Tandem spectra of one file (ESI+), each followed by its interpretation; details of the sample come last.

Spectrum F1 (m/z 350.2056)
70.065 = 9 (C4H8N+)
86.097 = 4 (C5H12N+)
115.128 = 4
138.053 = 57 (C5H9NNaO2+)
154.084 = 5 (C6H13NNaO2+)
164.069 = 4 (C7H11NNaO2+)
168.962 = 4
253.153 = 63 (C11H22N2NaO3+ (loss of C5H7NO))
350.205 = 100 (precursor)
C16H29N3NaO4+; most likely C16H29N3O4 as [M+Na]+. No structure assigned. (p = 0.98). Elutes at 112 s.
Possible structures for C16H29N3O4 [M+Na]+ (probability): Val-Leu-Pro, CC(C)CC(NC(=O)C(N)C(C)C)C(=O)N1CCCC1C(=O)O 22% | Val-Ile-Pro, CCC(C)C(NC(=O)C(N)C(C)C)C(=O)N1CCCC1C(=O)O 14% | something else 64%

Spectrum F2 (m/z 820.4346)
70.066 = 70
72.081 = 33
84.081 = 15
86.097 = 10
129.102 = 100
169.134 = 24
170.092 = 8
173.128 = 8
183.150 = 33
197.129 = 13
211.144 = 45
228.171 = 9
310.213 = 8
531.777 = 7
Small ions: 169.134 C9H17N2O+, 129.102 C6H13N2O+, 86.097 C5H12N+, 84.081 C5H10N+, 72.081 C4H10N+, 70.066 C4H8N+. Commonly read as 84.081 (lysine or pipecolate immonium), 70.066 (proline immonium), though other structures fit. No confident formula. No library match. Elutes at 116 s.

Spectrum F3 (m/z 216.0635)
68.924 = 6
69.070 = 8 (C5H9+)
70.066 = 100 (C4H8N+)
83.003 = 7
84.960 = 9
86.096 = 6
91.866 = 6
104.987 = 6
111.073 = 5
157.026 = 10 (C8H6NaO2+ (loss of C2H5NO))
173.013 = 5
189.044 = 9
198.149 = 8
216.063 = 24 (precursor)
[M+Na]+ of C10H11NO3, probably Phenylacetylglycine, O=C(O)CNC(=O)Cc1ccccc1. Class: Carboxylic acids and derivatives. Another ion of the same compound would help confirm this. (p = 0.86). Elutes at 126 s.

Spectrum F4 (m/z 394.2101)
70.029 = 11 (C3H4NO+)
70.065 = 59 (C4H8N+)
84.045 = 27 (C4H6NO+)
84.081 = 14 (C5H10N+)
86.097 = 50 (C5H12N+)
90.055 = 12 (C3H8NO2+)
110.072 = 17 (C5H8N3+)
115.087 = 25 (C5H11N2O+)
120.081 = 40 (C8H10N+)
136.076 = 11 (C8H10NO+)
166.087 = 16 (C9H12NO2+)
175.119 = 16 (C6H15N4O2+)
247.141 = 100 (C9H19N4O4+)
394.209 = 84 (precursor)
C18H28N5O5+; most likely C18H27N5O5 as [M+H]+. No structure assigned. A better scan would help confirm this. (p = 0.75). Elutes at 132 s.

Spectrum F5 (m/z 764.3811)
70.065 = 20 (C4H8N+)
84.045 = 50 (C4H6NO+)
84.081 = 11 (C5H10N+)
91.869 = 9
101.071 = 12 (C4H9N2O+)
129.103 = 9 (C6H13N2O+)
170.043 = 13
294.143 = 21 (C12H21N3NaO4+)
377.180 = 100
405.175 = 56
423.183 = 18
490.263 = 9
589.324 = 10
764.379 = 28 (precursor)
Tentatively CCC(C)C(NC(=O)C(CCC(=O)O)NC(=O)CNC(=O)C1CCCN1C(=O)C(N)C(C)C)C(=O)NC(C(=O)NC(CCC(=O)O)C(=O)O)C(C)C or a related isomer (C33H55N7O12, [M+Na]+). Another ion of the same compound would help confirm this. (p = 0.51). Elutes at 158 s.

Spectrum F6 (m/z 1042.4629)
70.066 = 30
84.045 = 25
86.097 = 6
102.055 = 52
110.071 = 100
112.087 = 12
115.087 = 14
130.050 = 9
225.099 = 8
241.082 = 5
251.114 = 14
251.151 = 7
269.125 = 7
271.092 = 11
Small ions: 130.050 C5H8NO3+, 115.087 C5H11N2O+, 112.087 C5H10N3+, 110.071 C5H8N3+, 102.055 C4H8NO2+, 86.097 C5H12N+, 84.045 C4H6NO+, 70.066 C4H8N+. Commonly read as 110.071 (histidine immonium), 84.045 (glutamate or glutamine fragment), 70.066 (proline immonium), though other structures fit. No confident formula. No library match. Elutes at 158 s.

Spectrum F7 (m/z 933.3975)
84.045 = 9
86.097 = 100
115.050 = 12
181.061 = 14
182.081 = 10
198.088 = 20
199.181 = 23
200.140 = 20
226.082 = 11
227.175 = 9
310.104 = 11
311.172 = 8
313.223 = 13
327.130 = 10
Small ions: 115.050 C4H7N2O2+, 86.097 C5H12N+, 84.045 C4H6NO+. Commonly read as 86.097 (leucine or isoleucine immonium), though other structures fit. No confident formula. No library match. Elutes at 161 s.

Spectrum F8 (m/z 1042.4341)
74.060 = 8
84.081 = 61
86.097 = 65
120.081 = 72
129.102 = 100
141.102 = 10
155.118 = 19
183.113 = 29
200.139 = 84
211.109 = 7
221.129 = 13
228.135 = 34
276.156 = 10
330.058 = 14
Small ions: 155.118 C8H15N2O+, 141.102 C7H13N2O+, 129.102 C6H13N2O+, 120.081 C8H10N+, 86.097 C5H12N+, 84.081 C5H10N+, 74.060 C3H8NO+. Commonly read as 120.081 (phenylalanine immonium), 86.097 (leucine or isoleucine immonium), 84.081 (lysine or pipecolate immonium), though other structures fit. No confident formula. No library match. Elutes at 167 s.

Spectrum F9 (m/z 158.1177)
55.935 = 7
69.070 = 15 (C5H9+ (loss of C3H7NO2))
86.097 = 100 (C5H12N+ (loss of C3H4O2))
87.100 = 3
90.055 = 4
102.055 = 4
128.951 = 8
135.945 = 4
146.961 = 4
153.956 = 2
158.118 = 22 (precursor)
Composition C8H16NO2+; not identified further. A better scan would help confirm this. (p = 0.97). Elutes at 182 s.

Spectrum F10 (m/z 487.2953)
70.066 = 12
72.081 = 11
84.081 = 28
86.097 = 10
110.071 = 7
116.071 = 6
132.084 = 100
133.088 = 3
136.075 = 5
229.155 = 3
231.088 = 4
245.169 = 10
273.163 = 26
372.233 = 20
Small ions: 116.071 C5H10NO2+, 110.071 C5H8N3+, 86.097 C5H12N+, 84.081 C5H10N+, 72.081 C4H10N+, 70.066 C4H8N+. Commonly read as 84.081 (lysine or pipecolate immonium), though other structures fit. No confident formula. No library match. Elutes at 187 s.

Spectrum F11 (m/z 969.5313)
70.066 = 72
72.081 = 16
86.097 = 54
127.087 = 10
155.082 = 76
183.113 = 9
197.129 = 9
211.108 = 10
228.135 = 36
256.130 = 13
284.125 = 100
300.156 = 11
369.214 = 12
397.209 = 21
Small ions: 155.082 C7H11N2O2+, 127.087 C6H11N2O+, 86.097 C5H12N+, 72.081 C4H10N+, 70.066 C4H8N+. Commonly read as 86.097 (leucine or isoleucine immonium), 70.066 (proline immonium), though other structures fit. No confident formula. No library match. Elutes at 188 s.

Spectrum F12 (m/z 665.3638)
70.066 = 100 (C4H8N+)
71.069 = 4
86.097 = 14 (C5H12N+)
120.081 = 6 (C8H10N+)
141.102 = 5 (C7H13N2O+)
167.082 = 5 (C8H11N2O2+)
183.149 = 5 (C10H19N2O+)
188.071 = 15 (C11H10NO2+)
212.103 = 6 (C9H14N3O3+)
296.136 = 6 (C12H18N5O4+)
342.141 = 5 (C13H20N5O6+)
439.196 = 12 (C21H28N4NaO5+)
552.279 = 11 (C27H39N5NaO6+)
665.364 = 12 (precursor)
C33H50N6NaO7+; most likely C33H50N6O7 as [M+Na]+. No structure assigned. Class: Polypeptides. A better scan would help confirm this. (p = 0.92). Elutes at 228 s.
Possible structures for C33H50N6O7 [M+Na]+ (probability): CCC(C)C(NC(=O)C1CCCN1C(=O)C(Cc1ccccc1)NC(=O)C1CCCN1C(=O)CN)C(=O)NC(CC(C)C)C(=O)O 6% | CCC(C)C(NC(=O)C(NC(=O)C1CCCN1C(=O)C(Cc1ccccc1)NC(=O)C1CCCN1C(=O)CN)C(C)CC)C(=O)O 4% | something else 90%

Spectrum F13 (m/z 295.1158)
69.070 = 11 (C5H9+)
78.064 = 8
81.070 = 11 (C6H9+)
91.866 = 9
97.065 = 9 (C6H9O+)
155.032 = 21 (C5H8NaO4+)
238.290 = 9
251.125 = 55 (C12H20NaO4+ (loss of CO2))
295.116 = 100 (precursor)
Best ion formula, uncertain: C13H20NaO6+. (p = 0.68). Elutes at 249 s.

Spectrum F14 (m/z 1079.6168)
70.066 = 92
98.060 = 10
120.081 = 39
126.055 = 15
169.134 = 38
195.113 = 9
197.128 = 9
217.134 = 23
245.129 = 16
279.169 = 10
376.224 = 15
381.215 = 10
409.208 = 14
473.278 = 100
Small ions: 169.134 C9H17N2O+, 126.055 C6H8NO2+, 120.081 C8H10N+, 98.060 C5H8NO+, 70.066 C4H8N+. Commonly read as 120.081 (phenylalanine immonium), 70.066 (proline immonium), though other structures fit. No confident formula. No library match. Elutes at 261 s.

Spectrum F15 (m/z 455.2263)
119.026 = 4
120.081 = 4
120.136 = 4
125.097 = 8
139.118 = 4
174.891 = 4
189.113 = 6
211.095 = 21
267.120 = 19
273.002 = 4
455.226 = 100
Small ions: 125.097 C8H13O+, 120.081 C8H10N+. Commonly read as 120.081 (phenylalanine immonium), though other structures fit. No confident formula. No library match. Elutes at 274 s.

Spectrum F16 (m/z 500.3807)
56.927 = 5
57.034 = 7 (C3H5O+)
59.050 = 100 (C3H7O+)
81.021 = 5
117.091 = 39 (C6H13O2+)
123.115 = 6
175.133 = 12 (C9H19O3+)
180.886 = 5
380.423 = 6
445.094 = 5
[M+NH4]+ of C24H50O9, probably PPG (8), CC(O)COC(C)COC(C)COC(C)COC(C)COC(C)COC(C)COC(C)CO. Class: Organooxygen compounds. (p = 0.71). Elutes at 276 s.
Possible structures for C24H50O9 [M+NH4]+ (probability): PPG (8), CC(O)COC(C)COC(C)COC(C)COC(C)COC(C)COC(C)COC(C)CO 71% | CC(O)COC(C)COC(C)COC(C)COCC(C)OCC(C)OCC(C)OCC(C)O 6% | something else 23%

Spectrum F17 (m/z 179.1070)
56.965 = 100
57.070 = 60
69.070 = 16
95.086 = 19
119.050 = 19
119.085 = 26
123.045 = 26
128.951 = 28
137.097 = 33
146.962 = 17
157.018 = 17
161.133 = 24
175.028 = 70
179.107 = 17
Composition C11H15O2+; not identified further. Elutes at 287 s.

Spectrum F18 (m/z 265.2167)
55.018 = 41 (C3H3O+)
57.070 = 14 (C4H9+)
67.055 = 7 (C5H7+)
69.070 = 55 (C5H9+)
71.048 = 5 (C4H7O+)
81.070 = 11 (C6H9+)
93.070 = 14 (C7H9+)
95.086 = 10 (C7H11+)
97.065 = 7 (C6H9O+)
102.864 = 5
107.017 = 6
121.101 = 11 (C9H13+)
139.112 = 100 (C9H15O+)
265.216 = 15 (precursor)
Best ion formula, uncertain: C17H29O2+. (p = 0.76). Elutes at 339 s.

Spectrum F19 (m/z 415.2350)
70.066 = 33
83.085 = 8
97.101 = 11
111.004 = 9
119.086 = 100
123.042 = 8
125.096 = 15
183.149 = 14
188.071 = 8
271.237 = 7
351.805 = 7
Small ions: 125.096 C8H13O+, 119.086 C9H11+, 97.101 C7H13+, 83.085 C6H11+, 70.066 C4H8N+. Commonly read as 70.066 (proline immonium), though other structures fit. No confident formula. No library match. Elutes at 345 s.

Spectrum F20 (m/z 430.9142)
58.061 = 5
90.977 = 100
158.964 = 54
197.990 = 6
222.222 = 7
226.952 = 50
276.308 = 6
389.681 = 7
Likely salt cluster ion: C6H6O12Na7+. (p = 0.84). Elutes at 518 s.

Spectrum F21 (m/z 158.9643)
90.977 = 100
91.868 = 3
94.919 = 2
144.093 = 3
Reads as inorganic or metal-containing ion. (p = 0.65). Elutes at 567 s.

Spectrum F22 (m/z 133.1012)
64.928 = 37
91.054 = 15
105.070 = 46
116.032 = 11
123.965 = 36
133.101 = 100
Composition C10H13+; not identified further. Elutes at 673 s.

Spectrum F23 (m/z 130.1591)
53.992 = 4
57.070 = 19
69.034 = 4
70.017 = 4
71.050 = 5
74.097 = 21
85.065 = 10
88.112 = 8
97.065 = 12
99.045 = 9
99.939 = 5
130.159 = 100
Composition C8H20N+; not identified further. Elutes at 698 s.

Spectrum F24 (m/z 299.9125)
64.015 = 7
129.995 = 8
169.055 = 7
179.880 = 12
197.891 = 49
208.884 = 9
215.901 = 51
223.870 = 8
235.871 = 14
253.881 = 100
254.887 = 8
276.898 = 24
Reads as inorganic or metal-containing ion. (p = 0.80). Elutes at 726 s.

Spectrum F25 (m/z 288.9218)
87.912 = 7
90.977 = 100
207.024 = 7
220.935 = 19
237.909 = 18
Reads as inorganic or metal-containing ion. (p = 0.80). Elutes at 748 s.

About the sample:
Source: Pseudomonas psychrophila
Instrument: Q Exactive
Preparation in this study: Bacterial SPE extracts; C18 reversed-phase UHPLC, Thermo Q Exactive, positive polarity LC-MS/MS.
Study design: Extracts of Pseudomonas psychrophila isolates from cheese were profiled by untargeted LC-MS/MS. Some cultures were grown with added iron (3 mM Fe), alongside blanks and standard mixes.
Method: C18 RP, positive, Q Exactive
Title: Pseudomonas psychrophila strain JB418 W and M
